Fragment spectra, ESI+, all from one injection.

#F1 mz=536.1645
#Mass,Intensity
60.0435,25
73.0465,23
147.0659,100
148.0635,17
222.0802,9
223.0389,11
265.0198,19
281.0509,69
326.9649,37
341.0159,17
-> Likely siloxane background ion. Eluted at 7.8 min.

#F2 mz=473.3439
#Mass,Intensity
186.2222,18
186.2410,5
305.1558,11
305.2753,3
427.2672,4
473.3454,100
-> Ion formula probably C24H50NaO7+. This scan alone may not settle the call. Eluted at 7.9 min.

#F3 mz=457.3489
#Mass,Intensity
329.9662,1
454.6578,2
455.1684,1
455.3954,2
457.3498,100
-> Ion formula probably C24H50NaO6+. This scan alone may not settle the call. Eluted at 8.1 min.

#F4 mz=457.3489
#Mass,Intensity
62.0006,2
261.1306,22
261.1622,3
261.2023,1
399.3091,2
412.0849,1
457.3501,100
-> Ion formula probably C24H50NaO6+. This scan alone may not settle the call. Eluted at 8.1 min.
Candidates for C24H50O6 [M+Na]+, with the chance of each: CCCCCCCCCCCCCCOCCOCCOCCOCCOCCO (0.25); none of these (0.75)
Assigned peaks: m/z 457.3501 C24H50NaO6+ (precursor); m/z 261.1306 C10H22NaO6+ (C14H28 lost)

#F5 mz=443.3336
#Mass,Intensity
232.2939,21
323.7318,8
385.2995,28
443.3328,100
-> Ion formula probably C23H48NaO6+. This scan alone may not settle the call. Eluted at 8.2 min.

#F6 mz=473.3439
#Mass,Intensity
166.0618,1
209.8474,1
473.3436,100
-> Ion formula probably C24H50NaO7+. This scan alone may not settle the call. Eluted at 8.2 min.

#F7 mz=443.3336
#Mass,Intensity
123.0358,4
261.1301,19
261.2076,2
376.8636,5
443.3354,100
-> Ion formula probably C23H48NaO6+. Class: Organooxygen compounds. Eluted at 8.4 min.
Candidates for C23H48O6 [M+Na]+, with the chance of each: 2-[2-[2-[2-(2-tridecoxyethoxy)ethoxy]ethoxy]ethoxy]ethanol, CCCCCCCCCCCCCOCCOCCOCCOCCOCCO (0.27); CC(C)CCCCCCCCCCOCCOCCOCCOCCOCCO (0.05); CCCCCCCCCC(CCC)OCCOCCOCCOCCOCCO (0.04); none of these (0.64)
Assigned peaks: m/z 443.3354 C23H48NaO6+ (precursor); m/z 261.1301 C10H22NaO6+ (C13H26 lost)

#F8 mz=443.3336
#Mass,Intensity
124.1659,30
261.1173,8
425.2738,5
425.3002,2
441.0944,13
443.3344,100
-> Ion formula probably C23H48NaO6+. This scan alone may not settle the call. Eluted at 8.5 min.

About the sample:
Species: Thapsia garganica
Preparation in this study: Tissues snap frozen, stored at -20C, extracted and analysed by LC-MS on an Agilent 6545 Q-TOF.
Data set: Thapsia Chemical Defense
Keywords: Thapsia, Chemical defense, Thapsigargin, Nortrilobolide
